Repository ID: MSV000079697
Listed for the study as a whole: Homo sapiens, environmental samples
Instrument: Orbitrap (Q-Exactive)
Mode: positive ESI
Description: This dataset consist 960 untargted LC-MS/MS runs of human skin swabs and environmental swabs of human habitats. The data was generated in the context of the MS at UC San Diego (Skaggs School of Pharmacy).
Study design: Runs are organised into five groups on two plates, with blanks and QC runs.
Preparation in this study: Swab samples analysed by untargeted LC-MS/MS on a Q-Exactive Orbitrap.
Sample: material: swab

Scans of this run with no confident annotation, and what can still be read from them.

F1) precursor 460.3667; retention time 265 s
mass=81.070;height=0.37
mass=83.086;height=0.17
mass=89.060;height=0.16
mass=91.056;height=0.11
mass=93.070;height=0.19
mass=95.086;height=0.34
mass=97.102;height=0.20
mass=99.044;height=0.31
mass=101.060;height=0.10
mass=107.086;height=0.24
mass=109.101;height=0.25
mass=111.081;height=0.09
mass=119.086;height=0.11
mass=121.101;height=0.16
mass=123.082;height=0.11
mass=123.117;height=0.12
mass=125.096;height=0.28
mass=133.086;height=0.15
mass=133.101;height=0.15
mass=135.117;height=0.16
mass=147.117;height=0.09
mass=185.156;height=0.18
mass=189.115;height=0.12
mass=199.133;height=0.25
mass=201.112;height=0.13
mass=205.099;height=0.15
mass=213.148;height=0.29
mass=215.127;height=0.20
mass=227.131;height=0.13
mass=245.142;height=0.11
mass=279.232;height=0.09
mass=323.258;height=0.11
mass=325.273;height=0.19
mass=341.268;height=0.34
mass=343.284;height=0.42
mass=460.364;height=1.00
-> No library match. No confident formula. By mass alone: 147.117 C11H15+, 135.117 C10H15+, 123.117 C9H15+, 121.101 C9H13+, 119.086 C9H11+, 111.081 C7H11O+, 109.101 C8H13+, 107.086 C8H11+, 101.060 C5H9O2+, 99.044 C5H7O2+, 97.102 C7H13+, 95.086 C7H11+, 93.070 C7H9+, 89.060 C4H9O2+, 83.086 C6H11+, 81.070 C6H9+. Often a marker: 89.060 (polyethylene glycol unit); isomers are possible.

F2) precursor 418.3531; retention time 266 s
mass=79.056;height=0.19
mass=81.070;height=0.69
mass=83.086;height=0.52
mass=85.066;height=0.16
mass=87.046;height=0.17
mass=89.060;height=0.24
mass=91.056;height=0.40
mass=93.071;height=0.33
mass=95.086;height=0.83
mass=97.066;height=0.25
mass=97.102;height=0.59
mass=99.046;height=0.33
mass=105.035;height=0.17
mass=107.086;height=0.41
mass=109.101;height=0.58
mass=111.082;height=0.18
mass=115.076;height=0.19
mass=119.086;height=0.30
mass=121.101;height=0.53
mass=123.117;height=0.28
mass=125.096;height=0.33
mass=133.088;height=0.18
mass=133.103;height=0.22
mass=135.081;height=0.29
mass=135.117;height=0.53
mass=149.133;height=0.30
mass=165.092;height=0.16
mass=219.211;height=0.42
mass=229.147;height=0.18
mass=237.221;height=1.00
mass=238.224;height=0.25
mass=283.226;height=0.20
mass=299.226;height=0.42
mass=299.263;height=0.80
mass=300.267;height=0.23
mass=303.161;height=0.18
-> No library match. No confident formula. By mass alone: 149.133 C11H17+, 135.117 C10H15+, 123.117 C9H15+, 121.101 C9H13+, 119.086 C9H11+, 115.076 C6H11O2+, 109.101 C8H13+, 107.086 C8H11+, 97.102 C7H13+, 95.086 C7H11+, 89.060 C4H9O2+, 83.086 C6H11+, 81.070 C6H9+. Often a marker: 89.060 (polyethylene glycol unit); isomers are possible.

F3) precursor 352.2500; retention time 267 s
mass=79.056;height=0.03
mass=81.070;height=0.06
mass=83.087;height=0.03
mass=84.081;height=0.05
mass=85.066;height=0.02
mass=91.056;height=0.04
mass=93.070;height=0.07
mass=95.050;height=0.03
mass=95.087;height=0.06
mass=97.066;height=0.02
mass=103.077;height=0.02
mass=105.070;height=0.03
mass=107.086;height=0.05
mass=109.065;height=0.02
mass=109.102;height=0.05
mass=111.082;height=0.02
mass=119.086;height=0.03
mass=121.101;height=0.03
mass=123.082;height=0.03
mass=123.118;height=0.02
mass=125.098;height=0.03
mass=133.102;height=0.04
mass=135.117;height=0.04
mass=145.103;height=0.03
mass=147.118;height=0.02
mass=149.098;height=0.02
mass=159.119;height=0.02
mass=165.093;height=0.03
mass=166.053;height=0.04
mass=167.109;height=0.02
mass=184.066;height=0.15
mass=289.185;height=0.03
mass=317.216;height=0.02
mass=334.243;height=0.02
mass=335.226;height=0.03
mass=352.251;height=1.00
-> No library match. No confident formula. By mass alone: 135.117 C10H15+, 121.101 C9H13+, 119.086 C9H11+, 109.102 C8H13+, 109.065 C7H9O+, 107.086 C8H11+, 105.070 C8H9+, 95.050 C6H7O+, 93.070 C7H9+, 84.081 C5H10N+, 81.070 C6H9+. Often a marker: 84.081 (lysine or pipecolate immonium); isomers are possible.

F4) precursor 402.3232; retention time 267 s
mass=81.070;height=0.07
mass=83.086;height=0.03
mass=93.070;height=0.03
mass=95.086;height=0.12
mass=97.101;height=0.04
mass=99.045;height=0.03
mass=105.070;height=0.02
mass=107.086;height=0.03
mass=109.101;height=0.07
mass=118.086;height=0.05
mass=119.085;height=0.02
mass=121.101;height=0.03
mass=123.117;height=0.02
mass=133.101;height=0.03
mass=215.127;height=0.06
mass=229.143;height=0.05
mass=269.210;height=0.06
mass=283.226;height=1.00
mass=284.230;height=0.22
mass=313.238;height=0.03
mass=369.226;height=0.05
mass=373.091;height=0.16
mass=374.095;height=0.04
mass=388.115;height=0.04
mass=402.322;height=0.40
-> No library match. Tentative formulas, best first: C22H44NO5+, score 0.21. By mass alone: 109.101 C8H13+, 95.086 C7H11+, 81.070 C6H9+.

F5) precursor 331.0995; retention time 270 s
mass=79.055;height=0.25 = C6H7+
mass=81.070;height=0.14 = C6H9+
mass=85.102;height=0.10 = C6H13+
mass=91.055;height=0.10 = C7H7+
mass=93.070;height=0.12 = C7H9+
mass=95.086;height=0.17 = C7H11+
mass=97.065;height=0.11 = C6H9O+
mass=103.054;height=0.14 = C8H7+
mass=105.070;height=0.32 = C8H9+
mass=107.086;height=0.12 = C8H11+
mass=109.101;height=0.09 = C8H13+
mass=113.096;height=0.12 = C7H13O+
mass=121.101;height=0.13 = C9H13+
mass=125.060;height=0.10 = C7H9O2+
mass=125.096;height=0.09 = C8H13O+
mass=133.065;height=0.18 = C9H9O+
mass=135.080;height=0.13 = C9H11O+
mass=135.117;height=0.09 = C10H15+
mass=139.112;height=0.09
mass=143.070;height=0.27 = C7H11O3+
mass=149.060;height=0.64 = C9H9O2+
mass=151.075;height=0.26 = C9H11O2+
mass=156.995;height=0.11 = C6H5O3S+
mass=161.071;height=0.97
mass=162.074;height=0.10
mass=189.112;height=0.10
mass=197.026;height=0.94 = C9H9O3S+
mass=198.030;height=0.09
mass=199.169;height=0.46
mass=213.185;height=0.20
mass=241.195;height=0.12
mass=269.189;height=0.13
mass=277.216;height=0.13
mass=287.200;height=0.10
mass=295.225;height=0.21
mass=331.099;height=1.00 = precursor
-> Composition C18H19O4S+; not identified further.

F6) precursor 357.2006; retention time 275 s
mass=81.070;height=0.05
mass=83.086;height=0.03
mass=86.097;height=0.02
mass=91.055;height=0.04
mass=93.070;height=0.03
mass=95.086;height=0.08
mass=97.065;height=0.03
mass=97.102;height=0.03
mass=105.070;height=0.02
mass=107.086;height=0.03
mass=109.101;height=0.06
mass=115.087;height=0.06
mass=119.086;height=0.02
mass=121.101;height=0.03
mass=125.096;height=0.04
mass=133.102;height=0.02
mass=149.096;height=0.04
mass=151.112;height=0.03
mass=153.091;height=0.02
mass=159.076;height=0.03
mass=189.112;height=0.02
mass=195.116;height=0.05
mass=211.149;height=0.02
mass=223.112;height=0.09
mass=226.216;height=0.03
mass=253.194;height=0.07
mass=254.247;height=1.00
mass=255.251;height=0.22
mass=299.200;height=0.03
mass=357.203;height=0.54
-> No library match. No confident formula. By mass alone: 115.087 C5H11N2O+, 109.101 C8H13+, 95.086 C7H11+, 81.070 C6H9+.

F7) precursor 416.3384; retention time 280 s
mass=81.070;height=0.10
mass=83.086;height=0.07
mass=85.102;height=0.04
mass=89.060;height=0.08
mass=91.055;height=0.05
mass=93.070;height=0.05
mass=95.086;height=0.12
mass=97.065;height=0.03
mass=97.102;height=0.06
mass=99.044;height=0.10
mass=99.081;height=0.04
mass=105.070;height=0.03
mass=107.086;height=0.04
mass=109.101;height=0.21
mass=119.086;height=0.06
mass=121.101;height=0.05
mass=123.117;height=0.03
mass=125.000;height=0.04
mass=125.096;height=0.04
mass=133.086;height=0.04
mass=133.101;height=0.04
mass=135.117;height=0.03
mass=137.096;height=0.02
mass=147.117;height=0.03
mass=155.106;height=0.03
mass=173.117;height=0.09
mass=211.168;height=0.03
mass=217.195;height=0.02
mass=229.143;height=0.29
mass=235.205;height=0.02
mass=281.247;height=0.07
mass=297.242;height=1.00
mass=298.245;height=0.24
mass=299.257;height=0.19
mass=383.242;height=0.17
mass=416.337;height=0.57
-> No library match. Tentative formulas, best first: C23H46NO5+, score 0.45. By mass alone: 119.086 C9H11+, 109.101 C8H13+, 99.044 C5H7O2+, 97.102 C7H13+, 95.086 C7H11+, 93.070 C7H9+, 91.055 C7H7+, 89.060 C4H9O2+, 83.086 C6H11+, 81.070 C6H9+.

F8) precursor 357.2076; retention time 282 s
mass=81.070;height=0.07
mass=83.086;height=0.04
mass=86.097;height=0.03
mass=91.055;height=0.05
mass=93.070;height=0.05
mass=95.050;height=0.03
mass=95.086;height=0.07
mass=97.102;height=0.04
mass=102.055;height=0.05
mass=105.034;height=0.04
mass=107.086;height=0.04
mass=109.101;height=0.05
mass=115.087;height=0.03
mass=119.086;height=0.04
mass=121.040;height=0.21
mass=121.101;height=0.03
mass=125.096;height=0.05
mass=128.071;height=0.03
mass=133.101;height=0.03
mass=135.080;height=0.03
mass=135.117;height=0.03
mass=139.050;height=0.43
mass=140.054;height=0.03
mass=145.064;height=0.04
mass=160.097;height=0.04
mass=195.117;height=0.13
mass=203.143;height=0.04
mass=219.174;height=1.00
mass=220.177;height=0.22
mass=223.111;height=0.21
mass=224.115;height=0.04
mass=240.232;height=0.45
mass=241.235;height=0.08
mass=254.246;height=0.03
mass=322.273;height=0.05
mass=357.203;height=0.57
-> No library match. No confident formula. By mass alone: 139.050 C6H7N2O2+, 109.101 C8H13+, 95.086 C7H11+, 91.055 C7H7+, 81.070 C6H9+.
